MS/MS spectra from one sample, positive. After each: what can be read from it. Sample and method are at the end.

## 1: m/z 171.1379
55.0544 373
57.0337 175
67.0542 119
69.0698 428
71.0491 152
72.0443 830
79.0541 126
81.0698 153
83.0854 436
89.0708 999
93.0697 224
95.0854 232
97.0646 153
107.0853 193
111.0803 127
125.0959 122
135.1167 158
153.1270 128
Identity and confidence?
Ion C10H19O2+, likely [M+H]+ of C10H18O2; structure open. Confidence 0.91. It comes off at 66 s.
Peaks:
m/z 55.0544 C4H7+
m/z 57.0337 C3H5O+
m/z 67.0542 C5H7+
m/z 69.0698 C5H9+
m/z 71.0491 C4H7O+
m/z 79.0541 C6H7+ loss of C4H12O2
m/z 81.0698 C6H9+ loss of C4H10O2
m/z 83.0854 C6H11+ loss of C4H8O2
m/z 93.0697 C7H9+ loss of C3H10O2
m/z 95.0854 C7H11+ loss of C3H8O2
m/z 97.0646 C6H9O+ loss of C4H10O
m/z 107.0853 C8H11+ loss of C2H8O2
m/z 111.0803 C7H11O+ loss of C3H8O
m/z 125.0959 C8H13O+ loss of C2H6O
m/z 135.1167 C10H15+ loss of 2 H2O
m/z 153.1270 C10H17O+ loss of H2O

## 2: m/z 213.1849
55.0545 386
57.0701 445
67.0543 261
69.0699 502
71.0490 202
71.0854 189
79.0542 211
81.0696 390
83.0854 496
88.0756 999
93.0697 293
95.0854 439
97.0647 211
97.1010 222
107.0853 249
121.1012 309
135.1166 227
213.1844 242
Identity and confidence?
Composition C13H25O2+; not identified further. Confidence 0.99. It comes off at 109 s.
Peaks:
m/z 55.0545 C4H7+
m/z 57.0701 C4H9+
m/z 67.0543 C5H7+
m/z 69.0699 C5H9+
m/z 71.0490 C4H7O+
m/z 71.0854 C5H11+
m/z 79.0542 C6H7+
m/z 81.0696 C6H9+
m/z 83.0854 C6H11+
m/z 93.0697 C7H9+
m/z 95.0854 C7H11+
m/z 97.0647 C6H9O+
m/z 97.1010 C7H13+
m/z 107.0853 C8H11+
m/z 135.1166 C10H15+ loss of C3H10O2
m/z 213.1844 precursor

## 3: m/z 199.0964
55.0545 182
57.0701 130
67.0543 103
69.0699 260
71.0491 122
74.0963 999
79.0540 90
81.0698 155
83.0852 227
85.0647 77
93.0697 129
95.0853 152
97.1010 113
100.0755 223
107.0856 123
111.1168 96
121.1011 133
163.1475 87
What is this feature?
Ion C10H15O4+, likely [M+H]+ of C10H14O4; structure open. Confidence 0.88. It comes off at 139 s.
Peaks:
m/z 55.0545 C4H7+
m/z 57.0701 C4H9+
m/z 67.0543 C5H7+
m/z 69.0699 C5H9+
m/z 71.0491 C4H7O+
m/z 79.0540 C6H7+
m/z 81.0698 C6H9+
m/z 83.0852 C6H11+
m/z 85.0647 C5H9O+
m/z 93.0697 C7H9+
m/z 95.0853 C7H11+
m/z 97.1010 C7H13+
m/z 107.0856 C8H11+ loss of C2H4O4
m/z 111.1168 C8H15+ loss of C2O4
m/z 121.1011 C9H13+ loss of CH2O4

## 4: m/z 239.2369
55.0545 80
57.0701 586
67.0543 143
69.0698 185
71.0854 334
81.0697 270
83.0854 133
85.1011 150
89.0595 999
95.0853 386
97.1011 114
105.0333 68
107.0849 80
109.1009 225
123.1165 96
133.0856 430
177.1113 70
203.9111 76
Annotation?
Composition C16H31O+; not identified further. Confidence 1.00. It comes off at 185 s.
Peaks:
m/z 55.0545 C4H7+
m/z 57.0701 C4H9+
m/z 67.0543 C5H7+
m/z 69.0698 C5H9+
m/z 71.0854 C5H11+
m/z 81.0697 C6H9+
m/z 83.0854 C6H11+
m/z 85.1011 C6H13+
m/z 95.0853 C7H11+
m/z 97.1011 C7H13+
m/z 107.0849 C8H11+
m/z 109.1009 C8H13+
m/z 123.1165 C9H15+

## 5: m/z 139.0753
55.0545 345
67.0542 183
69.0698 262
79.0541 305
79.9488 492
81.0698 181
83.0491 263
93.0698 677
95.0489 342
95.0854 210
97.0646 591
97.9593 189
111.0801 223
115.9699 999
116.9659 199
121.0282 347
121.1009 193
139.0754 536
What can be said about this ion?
Composition C8H11O2+; not identified further. Confidence 0.99. It comes off at 191 s.
Peaks:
m/z 55.0545 C4H7+ loss of C4H4O2
m/z 67.0542 C5H7+ loss of C3H4O2
m/z 69.0698 C5H9+ loss of C3H2O2
m/z 79.0541 C6H7+ loss of C2H4O2
m/z 81.0698 C6H9+ loss of C2H2O2
m/z 83.0491 C5H7O+ loss of C3H4O
m/z 93.0698 C7H9+ loss of CH2O2
m/z 95.0489 C6H7O+ loss of C2H4O
m/z 95.0854 C7H11+ loss of CO2
m/z 97.0646 C6H9O+ loss of C2H2O
m/z 111.0801 C7H11O+ loss of CO
m/z 139.0754 precursor

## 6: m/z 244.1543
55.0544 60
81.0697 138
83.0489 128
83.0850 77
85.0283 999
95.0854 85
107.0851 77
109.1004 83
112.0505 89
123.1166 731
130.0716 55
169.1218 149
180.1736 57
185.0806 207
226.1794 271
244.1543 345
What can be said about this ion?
Ion formula probably C12H22NO4+. Confidence 0.89. It comes off at 209 s.
Peaks:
m/z 55.0544 C4H7+
m/z 81.0697 C6H9+
m/z 83.0489 C5H7O+
m/z 83.0850 C6H11+
m/z 85.0283 C4H5O2+
m/z 95.0854 C7H11+
m/z 107.0851 C8H11+
m/z 109.1004 C8H13+
m/z 123.1166 C9H15+
m/z 169.1218 C10H17O2+ loss of C2H5NO2
m/z 185.0806 C9H13O4+ loss of C3H9N
m/z 244.1543 precursor

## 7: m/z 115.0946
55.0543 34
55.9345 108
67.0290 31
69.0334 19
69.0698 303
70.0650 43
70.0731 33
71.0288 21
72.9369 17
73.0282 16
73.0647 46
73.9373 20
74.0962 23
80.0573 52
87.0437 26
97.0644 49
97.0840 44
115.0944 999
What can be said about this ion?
Tentatively Caprolactam, OC1=NCCCCC1 (C6H11NO, [M+H]+). The selected precursor is its M+1 isotope peak. Confidence 0.60. It comes off at 223 s.

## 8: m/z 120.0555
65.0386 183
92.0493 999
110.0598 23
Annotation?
Tentatively Benzotriazole, c1ccc2n[nH]nc2c1 (C6H5N3, [M+H]+). It comes off at 227 s.

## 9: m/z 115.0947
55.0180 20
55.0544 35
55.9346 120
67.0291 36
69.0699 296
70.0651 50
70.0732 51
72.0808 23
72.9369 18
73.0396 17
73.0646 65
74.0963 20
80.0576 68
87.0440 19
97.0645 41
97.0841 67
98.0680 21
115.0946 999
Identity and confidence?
Neutral losses: H2O to 97.0841, H2O + NH3 to 80.0576. Formula: undetermined. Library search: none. It comes off at 245 s.

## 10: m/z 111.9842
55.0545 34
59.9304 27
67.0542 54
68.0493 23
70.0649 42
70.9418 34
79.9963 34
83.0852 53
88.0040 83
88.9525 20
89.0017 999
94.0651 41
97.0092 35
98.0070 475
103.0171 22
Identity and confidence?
Formula: undetermined. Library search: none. It comes off at 289 s.

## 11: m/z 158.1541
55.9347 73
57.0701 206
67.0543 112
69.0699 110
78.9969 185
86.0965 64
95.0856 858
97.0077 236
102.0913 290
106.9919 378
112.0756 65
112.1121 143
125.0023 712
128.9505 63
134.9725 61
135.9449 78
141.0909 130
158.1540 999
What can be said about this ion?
Ion C9H20NO+, likely [M+H]+ of C9H19NO; structure open. Confidence 0.81. It comes off at 293 s.
Peaks:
m/z 57.0701 C4H9+
m/z 67.0543 C5H7+ loss of C4H13NO
m/z 69.0699 C5H9+ loss of C4H11NO
m/z 86.0965 C5H12N+ loss of C4H8O
m/z 95.0856 C7H11+ loss of C2H9NO
m/z 102.0913 C5H12NO+ loss of C4H8
m/z 112.1121 C7H14N+ loss of C2H6O
m/z 158.1540 precursor

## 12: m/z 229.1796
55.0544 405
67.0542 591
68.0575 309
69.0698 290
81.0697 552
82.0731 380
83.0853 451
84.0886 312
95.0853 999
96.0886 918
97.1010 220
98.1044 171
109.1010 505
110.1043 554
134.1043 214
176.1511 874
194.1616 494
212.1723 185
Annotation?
Ion C13H25O3+, likely [M+H]+ of C13H24O3; structure open. Much of the strong signal is not assigned to this ion. It comes off at 353 s.

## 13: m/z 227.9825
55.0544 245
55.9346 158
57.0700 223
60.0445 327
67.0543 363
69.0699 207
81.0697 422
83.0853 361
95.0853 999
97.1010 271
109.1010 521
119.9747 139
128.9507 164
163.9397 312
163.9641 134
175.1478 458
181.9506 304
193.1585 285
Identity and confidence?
Small ions: 60.0445 C2H6NO+. Formula: undetermined. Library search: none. It comes off at 369 s.

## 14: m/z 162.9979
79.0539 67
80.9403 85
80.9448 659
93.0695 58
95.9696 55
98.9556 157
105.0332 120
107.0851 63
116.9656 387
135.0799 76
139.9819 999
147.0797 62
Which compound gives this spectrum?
Reads as inorganic or metal-containing ion. Confidence 0.80. It comes off at 369 s.

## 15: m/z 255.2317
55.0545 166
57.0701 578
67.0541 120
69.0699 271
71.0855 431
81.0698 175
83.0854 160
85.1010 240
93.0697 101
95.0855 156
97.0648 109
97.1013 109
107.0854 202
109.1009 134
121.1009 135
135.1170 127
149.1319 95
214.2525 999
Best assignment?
Composition C16H31O2+; not identified further. Confidence 1.00. It comes off at 401 s.
Peaks:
m/z 55.0545 C4H7+
m/z 57.0701 C4H9+
m/z 67.0541 C5H7+
m/z 69.0699 C5H9+
m/z 71.0855 C5H11+
m/z 81.0698 C6H9+
m/z 83.0854 C6H11+
m/z 85.1010 C6H13+
m/z 93.0697 C7H9+
m/z 95.0855 C7H11+
m/z 97.0648 C6H9O+
m/z 97.1013 C7H13+
m/z 107.0854 C8H11+
m/z 109.1009 C8H13+
m/z 121.1009 C9H13+
m/z 135.1170 C10H15+

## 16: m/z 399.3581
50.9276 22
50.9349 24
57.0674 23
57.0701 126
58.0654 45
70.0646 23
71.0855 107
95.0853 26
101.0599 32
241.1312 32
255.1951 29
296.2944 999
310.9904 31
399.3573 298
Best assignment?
[M+H]+ of C23H46N2O3; probably pendecamaine, CCCCCCCCCCCCCCCC(=O)NCCC[N+](C)(C)CC(=O)[O-] or a near isomer. Confidence 0.79. It comes off at 444 s.
Structure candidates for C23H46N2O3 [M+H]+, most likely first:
79% pendecamaine, CCCCCCCCCCCCCCCC(=O)NCCC[N+](C)(C)CC(=O)[O-]
21% other
Peaks:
m/z 57.0701 C4H9+
m/z 58.0654 C3H8N+
m/z 71.0855 C5H11+
m/z 296.2944 C19H38NO+
m/z 399.3573 precursor

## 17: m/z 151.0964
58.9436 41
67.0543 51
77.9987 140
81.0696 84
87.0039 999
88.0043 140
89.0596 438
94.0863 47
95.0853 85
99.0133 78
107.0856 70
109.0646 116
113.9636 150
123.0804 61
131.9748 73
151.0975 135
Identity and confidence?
Composition C6H15O4+; not identified further. Much of the strong signal is not assigned to this ion. It comes off at 493 s.

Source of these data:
Species: Mus musculus
Mass spectrometer: Q Exactive
Data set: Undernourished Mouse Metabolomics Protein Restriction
